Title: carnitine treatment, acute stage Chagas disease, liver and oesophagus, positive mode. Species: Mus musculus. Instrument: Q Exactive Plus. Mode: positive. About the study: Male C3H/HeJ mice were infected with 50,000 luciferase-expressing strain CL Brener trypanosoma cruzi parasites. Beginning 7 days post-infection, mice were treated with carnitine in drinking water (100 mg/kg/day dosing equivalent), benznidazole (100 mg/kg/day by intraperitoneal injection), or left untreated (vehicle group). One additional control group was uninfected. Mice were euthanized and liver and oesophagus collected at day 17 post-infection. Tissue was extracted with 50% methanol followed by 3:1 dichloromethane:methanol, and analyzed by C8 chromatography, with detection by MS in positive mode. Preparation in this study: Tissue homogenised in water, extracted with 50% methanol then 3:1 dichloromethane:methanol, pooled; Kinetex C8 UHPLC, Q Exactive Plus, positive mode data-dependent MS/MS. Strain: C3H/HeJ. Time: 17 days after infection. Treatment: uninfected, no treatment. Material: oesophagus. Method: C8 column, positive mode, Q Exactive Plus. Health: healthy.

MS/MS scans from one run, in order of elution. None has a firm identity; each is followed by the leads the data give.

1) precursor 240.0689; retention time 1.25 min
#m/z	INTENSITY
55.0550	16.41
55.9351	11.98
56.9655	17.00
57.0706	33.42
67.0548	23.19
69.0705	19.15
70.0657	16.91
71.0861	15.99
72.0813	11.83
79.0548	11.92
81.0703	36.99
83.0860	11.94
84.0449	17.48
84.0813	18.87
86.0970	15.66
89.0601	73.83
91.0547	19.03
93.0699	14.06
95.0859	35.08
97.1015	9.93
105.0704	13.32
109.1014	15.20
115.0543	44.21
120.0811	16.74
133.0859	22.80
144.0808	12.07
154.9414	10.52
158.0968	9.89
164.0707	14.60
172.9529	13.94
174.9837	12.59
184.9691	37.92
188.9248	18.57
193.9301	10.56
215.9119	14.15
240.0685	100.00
By mass alone: 158.0968 C11H12N+, 144.0808 C10H10N+, 120.0811 C8H10N+, 115.0543 C9H7+, 109.1014 C8H13+, 105.0704 C8H9+, 97.1015 C7H13+, 95.0859 C7H11+, 93.0699 C7H9+, 91.0547 C7H7+, 89.0601 C4H9O2+, 86.0970 C5H12N+, 84.0813 C5H10N+, 84.0449 C4H6NO+, 83.0860 C6H11+, 81.0703 C6H9+, 79.0548 C6H7+, 72.0813 C4H10N+, 71.0861 C5H11+, 70.0657 C4H8N+, 69.0705 C5H9+, 67.0548 C5H7+, 57.0706 C4H9+, 55.0550 C4H7+.

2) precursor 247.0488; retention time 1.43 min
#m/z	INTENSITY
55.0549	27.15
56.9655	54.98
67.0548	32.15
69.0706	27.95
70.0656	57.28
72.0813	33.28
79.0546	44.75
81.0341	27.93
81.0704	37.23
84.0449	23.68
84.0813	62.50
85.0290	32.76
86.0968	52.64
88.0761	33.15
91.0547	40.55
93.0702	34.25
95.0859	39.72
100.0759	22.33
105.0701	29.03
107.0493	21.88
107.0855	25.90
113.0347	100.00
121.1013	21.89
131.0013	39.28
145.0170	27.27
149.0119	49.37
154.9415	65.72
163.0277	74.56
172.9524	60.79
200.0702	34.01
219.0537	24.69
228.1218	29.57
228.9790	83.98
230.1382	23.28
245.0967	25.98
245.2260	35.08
Mass differences fit CO to 219.0537. By mass alone: 113.0347 C4H5N2O2+, 107.0493 C7H7O+, 100.0759 C5H10NO+, 95.0859 C7H11+, 93.0702 C7H9+, 91.0547 C7H7+, 88.0761 C4H10NO+, 85.0290 C4H5O2+, 84.0813 C5H10N+, 84.0449 C4H6NO+, 81.0704 C6H9+, 81.0341 C5H5O+, 79.0546 C6H7+, 72.0813 C4H10N+, 70.0656 C4H8N+, 69.0706 C5H9+, 67.0548 C5H7+, 55.0549 C4H7+.

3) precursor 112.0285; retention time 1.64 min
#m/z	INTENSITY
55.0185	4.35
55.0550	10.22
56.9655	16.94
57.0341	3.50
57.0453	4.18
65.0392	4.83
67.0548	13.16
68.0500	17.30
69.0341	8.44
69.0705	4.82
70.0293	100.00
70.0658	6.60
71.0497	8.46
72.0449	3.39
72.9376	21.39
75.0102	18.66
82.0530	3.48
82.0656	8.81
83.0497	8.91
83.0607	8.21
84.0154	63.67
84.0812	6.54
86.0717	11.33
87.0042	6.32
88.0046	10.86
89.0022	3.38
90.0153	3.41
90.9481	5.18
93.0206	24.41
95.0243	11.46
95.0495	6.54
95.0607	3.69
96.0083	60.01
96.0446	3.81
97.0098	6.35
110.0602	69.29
By mass alone: 96.0083 C4H2NO2+, 95.0243 C4H3N2O+, 70.0293 C3H4NO+.

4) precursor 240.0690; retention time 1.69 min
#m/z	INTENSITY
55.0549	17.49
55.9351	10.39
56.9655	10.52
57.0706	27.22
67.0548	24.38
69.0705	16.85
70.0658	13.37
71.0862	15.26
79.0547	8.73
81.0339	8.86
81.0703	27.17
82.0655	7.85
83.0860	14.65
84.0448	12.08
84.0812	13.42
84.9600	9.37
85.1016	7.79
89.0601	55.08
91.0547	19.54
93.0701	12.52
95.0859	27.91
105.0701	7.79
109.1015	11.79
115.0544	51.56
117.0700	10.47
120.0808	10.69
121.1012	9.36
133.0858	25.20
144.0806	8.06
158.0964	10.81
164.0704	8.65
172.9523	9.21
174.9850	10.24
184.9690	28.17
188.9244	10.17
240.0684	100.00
By mass alone: 158.0964 C11H12N+, 144.0806 C10H10N+, 121.1012 C9H13+, 120.0808 C8H10N+, 117.0700 C9H9+, 115.0544 C9H7+, 109.1015 C8H13+, 105.0701 C8H9+, 95.0859 C7H11+, 93.0701 C7H9+, 91.0547 C7H7+, 89.0601 C4H9O2+, 84.0812 C5H10N+, 84.0448 C4H6NO+, 83.0860 C6H11+, 82.0655 C5H8N+, 81.0703 C6H9+, 81.0339 C5H5O+, 79.0547 C6H7+, 71.0862 C5H11+, 70.0658 C4H8N+, 69.0705 C5H9+, 67.0548 C5H7+, 57.0706 C4H9+, 55.0549 C4H7+.

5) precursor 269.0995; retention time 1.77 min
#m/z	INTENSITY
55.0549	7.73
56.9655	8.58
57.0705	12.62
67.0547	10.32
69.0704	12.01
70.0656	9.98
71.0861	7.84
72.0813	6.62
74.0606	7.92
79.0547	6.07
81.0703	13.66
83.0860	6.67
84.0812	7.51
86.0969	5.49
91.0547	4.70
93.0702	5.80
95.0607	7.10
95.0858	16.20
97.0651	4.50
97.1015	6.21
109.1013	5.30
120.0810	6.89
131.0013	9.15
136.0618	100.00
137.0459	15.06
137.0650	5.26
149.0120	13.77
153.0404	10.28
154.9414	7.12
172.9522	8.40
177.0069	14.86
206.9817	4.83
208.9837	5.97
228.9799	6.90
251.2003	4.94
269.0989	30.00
By mass alone: 120.0810 C8H10N+, 109.1013 C8H13+, 97.1015 C7H13+, 95.0858 C7H11+, 95.0607 C5H7N2+, 93.0702 C7H9+, 86.0969 C5H12N+, 84.0812 C5H10N+, 83.0860 C6H11+, 81.0703 C6H9+, 79.0547 C6H7+, 74.0606 C3H8NO+, 72.0813 C4H10N+, 71.0861 C5H11+, 70.0656 C4H8N+, 69.0704 C5H9+, 67.0547 C5H7+, 57.0705 C4H9+, 55.0549 C4H7+.

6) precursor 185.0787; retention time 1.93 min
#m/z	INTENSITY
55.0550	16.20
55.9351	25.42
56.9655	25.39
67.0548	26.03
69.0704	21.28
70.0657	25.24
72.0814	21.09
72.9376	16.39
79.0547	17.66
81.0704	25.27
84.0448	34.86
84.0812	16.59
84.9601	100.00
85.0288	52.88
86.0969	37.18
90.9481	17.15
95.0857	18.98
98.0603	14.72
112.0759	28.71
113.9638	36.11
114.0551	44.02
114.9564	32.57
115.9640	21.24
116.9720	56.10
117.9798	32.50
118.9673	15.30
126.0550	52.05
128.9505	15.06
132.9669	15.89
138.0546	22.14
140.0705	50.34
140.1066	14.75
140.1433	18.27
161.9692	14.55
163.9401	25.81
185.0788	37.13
By mass alone: 114.0551 C5H8NO2+, 112.0759 C6H10NO+, 69.0704 C5H9+, 55.0550 C4H7+.

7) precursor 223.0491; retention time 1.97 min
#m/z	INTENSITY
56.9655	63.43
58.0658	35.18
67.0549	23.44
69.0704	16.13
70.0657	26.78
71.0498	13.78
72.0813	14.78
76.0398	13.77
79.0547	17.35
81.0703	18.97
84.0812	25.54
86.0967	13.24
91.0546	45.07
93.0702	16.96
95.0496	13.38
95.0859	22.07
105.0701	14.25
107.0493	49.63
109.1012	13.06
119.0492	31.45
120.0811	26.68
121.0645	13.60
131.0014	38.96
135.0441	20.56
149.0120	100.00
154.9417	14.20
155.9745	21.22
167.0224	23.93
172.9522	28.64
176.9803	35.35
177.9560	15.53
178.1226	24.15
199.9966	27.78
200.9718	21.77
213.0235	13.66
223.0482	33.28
By mass alone: 107.0493 C7H7O+, 91.0546 C7H7+, 86.0967 C5H12N+, 84.0812 C5H10N+, 76.0398 C2H6NO2+, 72.0813 C4H10N+, 71.0498 C4H7O+, 70.0657 C4H8N+, 69.0704 C5H9+, 67.0549 C5H7+, 58.0658 C3H8N+.

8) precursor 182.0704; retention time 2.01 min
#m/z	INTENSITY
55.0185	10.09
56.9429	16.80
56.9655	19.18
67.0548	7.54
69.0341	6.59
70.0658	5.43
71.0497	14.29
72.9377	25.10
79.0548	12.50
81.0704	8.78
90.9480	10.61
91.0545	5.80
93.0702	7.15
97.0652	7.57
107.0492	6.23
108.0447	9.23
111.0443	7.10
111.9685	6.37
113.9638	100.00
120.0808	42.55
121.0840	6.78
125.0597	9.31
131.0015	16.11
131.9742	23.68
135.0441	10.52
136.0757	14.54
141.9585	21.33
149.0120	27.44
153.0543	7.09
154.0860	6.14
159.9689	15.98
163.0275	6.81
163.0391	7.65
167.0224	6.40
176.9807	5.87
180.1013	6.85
By mass alone: 111.0443 C6H7O2+, 108.0447 C6H6NO+, 91.0545 C7H7+, 79.0548 C6H7+, 71.0497 C4H7O+, 70.0658 C4H8N+.

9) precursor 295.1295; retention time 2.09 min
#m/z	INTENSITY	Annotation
55.0549	2.83
56.0502	4.77	C3H6N+
67.0548	3.41
69.0705	4.26	C5H9+
70.0657	39.48	C4H8N+
72.0813	13.84	C4H10N+
74.0606	3.11
81.0703	3.41
84.0448	40.45	C4H6NO+
84.0812	27.10	C5H10N+
86.0968	25.12	C5H12N+
91.0546	3.59
93.0701	2.65
95.0859	3.76
102.0552	2.83
103.0544	7.75	C8H7+
107.0494	2.92
110.0714	6.93
116.0708	2.49
120.0808	100.00	C8H10N+
121.0841	6.40
129.1021	12.61	C6H13N2O+
130.0499	7.65	C5H8NO3+
130.0863	3.48
131.0487	2.68
136.0756	9.34	C8H10NO+
147.1124	2.85
166.0861	43.33	C9H12NO2+
167.0898	3.85
186.0911	6.59	C12H12NO+
208.9837	48.93
224.9784	5.50
232.0964	4.13	C13H14NO3+
252.9732	52.54
278.1017	3.86
295.1270	8.65	C14H19N2O5+ precursor
[M+H]+ of C14H18N2O5; best candidate, uncertain: Glutamylphenylalanine, NC(CCC(=O)NC(Cc1ccccc1)C(=O)O)C(=O)O. Confidence 0.56.
Candidates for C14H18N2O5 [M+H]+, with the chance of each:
  Glutamylphenylalanine, NC(CCC(=O)NC(Cc1ccccc1)C(=O)O)C(=O)O: 0.56
  none of these: 0.44

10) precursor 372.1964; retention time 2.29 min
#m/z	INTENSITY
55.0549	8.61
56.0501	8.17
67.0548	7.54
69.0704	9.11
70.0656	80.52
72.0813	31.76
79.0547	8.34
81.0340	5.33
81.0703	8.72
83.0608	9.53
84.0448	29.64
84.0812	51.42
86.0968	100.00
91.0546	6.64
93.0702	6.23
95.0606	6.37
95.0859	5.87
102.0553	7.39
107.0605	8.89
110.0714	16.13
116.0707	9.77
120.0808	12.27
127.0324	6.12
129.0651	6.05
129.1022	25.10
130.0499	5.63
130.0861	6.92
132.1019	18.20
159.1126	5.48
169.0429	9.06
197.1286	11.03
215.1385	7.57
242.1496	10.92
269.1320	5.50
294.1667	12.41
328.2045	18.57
By mass alone: 130.0499 C5H8NO3+, 120.0808 C8H10N+, 116.0707 C5H10NO2+, 110.0714 C5H8N3+, 107.0605 C6H7N2+, 102.0553 C4H8NO2+, 95.0859 C7H11+, 95.0606 C5H7N2+, 93.0702 C7H9+, 91.0546 C7H7+, 86.0968 C5H12N+, 84.0812 C5H10N+, 84.0448 C4H6NO+, 83.0608 C4H7N2+, 81.0703 C6H9+, 81.0340 C5H5O+, 79.0547 C6H7+, 72.0813 C4H10N+, 70.0656 C4H8N+, 69.0704 C5H9+, 67.0548 C5H7+, 56.0501 C3H6N+, 55.0549 C4H7+.

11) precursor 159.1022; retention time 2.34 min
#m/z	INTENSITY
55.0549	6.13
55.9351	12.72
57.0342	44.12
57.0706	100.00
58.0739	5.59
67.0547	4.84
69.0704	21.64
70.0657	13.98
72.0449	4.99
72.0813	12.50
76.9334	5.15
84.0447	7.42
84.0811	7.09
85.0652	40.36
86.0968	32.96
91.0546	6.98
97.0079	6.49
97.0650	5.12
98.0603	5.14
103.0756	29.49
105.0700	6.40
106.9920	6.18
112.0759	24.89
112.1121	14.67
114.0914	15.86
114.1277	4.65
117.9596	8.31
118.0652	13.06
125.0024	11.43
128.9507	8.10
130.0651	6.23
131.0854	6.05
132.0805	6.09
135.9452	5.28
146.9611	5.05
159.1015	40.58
By mass alone: 132.0805 C9H10N+, 131.0854 C10H11+, 112.0759 C6H10NO+, 103.0756 C5H11O2+, 98.0603 C5H8NO+, 97.0650 C6H9O+, 86.0968 C5H12N+, 85.0652 C5H9O+, 84.0811 C5H10N+, 84.0447 C4H6NO+, 69.0704 C5H9+, 57.0706 C4H9+, 57.0342 C3H5O+, 55.0549 C4H7+.

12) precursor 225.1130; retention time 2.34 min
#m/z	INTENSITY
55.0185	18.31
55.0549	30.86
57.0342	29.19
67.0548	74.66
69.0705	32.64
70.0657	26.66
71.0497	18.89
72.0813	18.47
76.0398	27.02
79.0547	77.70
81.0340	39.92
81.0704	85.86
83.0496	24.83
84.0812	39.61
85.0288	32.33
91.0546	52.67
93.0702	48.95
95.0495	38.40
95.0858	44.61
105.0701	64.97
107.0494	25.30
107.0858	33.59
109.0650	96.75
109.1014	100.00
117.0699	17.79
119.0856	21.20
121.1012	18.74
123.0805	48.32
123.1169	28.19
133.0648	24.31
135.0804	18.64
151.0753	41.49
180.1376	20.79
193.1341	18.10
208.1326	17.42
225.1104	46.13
Mass differences fit C5H8O4 to 93.0702, C6H10O4 to 79.0547. By mass alone: 123.1169 C9H15+, 121.1012 C9H13+, 119.0856 C9H11+, 117.0699 C9H9+, 109.1014 C8H13+, 109.0650 C7H9O+, 107.0858 C8H11+, 107.0494 C7H7O+, 105.0701 C8H9+, 95.0858 C7H11+, 95.0495 C6H7O+, 93.0702 C7H9+, 91.0546 C7H7+, 85.0288 C4H5O2+, 84.0812 C5H10N+, 83.0496 C5H7O+, 81.0704 C6H9+, 81.0340 C5H5O+, 79.0547 C6H7+, 76.0398 C2H6NO2+, 72.0813 C4H10N+, 71.0497 C4H7O+, 70.0657 C4H8N+, 69.0705 C5H9+, 67.0548 C5H7+, 57.0342 C3H5O+, 55.0549 C4H7+, 55.0185 C3H3O+.

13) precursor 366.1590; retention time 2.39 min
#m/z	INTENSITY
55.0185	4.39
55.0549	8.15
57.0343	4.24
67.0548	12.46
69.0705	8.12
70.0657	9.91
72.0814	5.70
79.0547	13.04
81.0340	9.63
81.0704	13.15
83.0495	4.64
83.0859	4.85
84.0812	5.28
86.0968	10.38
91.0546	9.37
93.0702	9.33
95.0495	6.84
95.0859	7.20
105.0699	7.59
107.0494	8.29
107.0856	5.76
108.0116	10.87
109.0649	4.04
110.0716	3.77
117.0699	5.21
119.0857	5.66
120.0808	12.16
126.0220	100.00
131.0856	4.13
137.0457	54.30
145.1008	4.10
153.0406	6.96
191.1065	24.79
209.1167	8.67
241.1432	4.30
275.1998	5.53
By mass alone: 120.0808 C8H10N+, 119.0857 C9H11+, 117.0699 C9H9+, 107.0856 C8H11+, 107.0494 C7H7O+, 105.0699 C8H9+, 95.0859 C7H11+, 95.0495 C6H7O+, 93.0702 C7H9+, 91.0546 C7H7+, 86.0968 C5H12N+, 84.0812 C5H10N+, 81.0704 C6H9+, 81.0340 C5H5O+, 79.0547 C6H7+, 72.0814 C4H10N+, 70.0657 C4H8N+, 69.0705 C5H9+, 67.0548 C5H7+, 55.0549 C4H7+.

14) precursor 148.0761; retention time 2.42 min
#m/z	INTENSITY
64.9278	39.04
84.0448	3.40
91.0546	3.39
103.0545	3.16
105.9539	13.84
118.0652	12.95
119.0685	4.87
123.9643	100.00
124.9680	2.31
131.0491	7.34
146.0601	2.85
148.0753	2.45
Ion formula probably C9H10NO+. Some main peaks are unassigned, so the spectrum may be mixed.

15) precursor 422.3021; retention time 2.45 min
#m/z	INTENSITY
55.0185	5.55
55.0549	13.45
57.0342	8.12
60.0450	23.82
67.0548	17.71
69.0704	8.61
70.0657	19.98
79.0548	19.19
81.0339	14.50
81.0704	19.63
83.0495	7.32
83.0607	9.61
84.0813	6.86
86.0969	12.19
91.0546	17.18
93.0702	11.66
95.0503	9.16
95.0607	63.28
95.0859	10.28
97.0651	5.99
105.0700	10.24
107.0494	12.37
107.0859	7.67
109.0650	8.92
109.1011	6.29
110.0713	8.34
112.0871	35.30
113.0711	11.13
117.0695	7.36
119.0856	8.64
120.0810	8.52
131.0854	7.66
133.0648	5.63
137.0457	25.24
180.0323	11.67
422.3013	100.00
By mass alone: 131.0854 C10H11+, 120.0810 C8H10N+, 119.0856 C9H11+, 117.0695 C9H9+, 113.0711 C5H9N2O+, 112.0871 C5H10N3+, 110.0713 C5H8N3+, 109.1011 C8H13+, 109.0650 C7H9O+, 107.0859 C8H11+, 107.0494 C7H7O+, 105.0700 C8H9+, 97.0651 C6H9O+, 95.0859 C7H11+, 95.0607 C5H7N2+, 93.0702 C7H9+, 91.0546 C7H7+, 86.0969 C5H12N+, 84.0813 C5H10N+, 83.0607 C4H7N2+, 83.0495 C5H7O+, 81.0704 C6H9+, 81.0339 C5H5O+, 79.0548 C6H7+, 70.0657 C4H8N+, 69.0704 C5H9+, 67.0548 C5H7+, 60.0450 C2H6NO+, 57.0342 C3H5O+, 55.0549 C4H7+, 55.0185 C3H3O+.
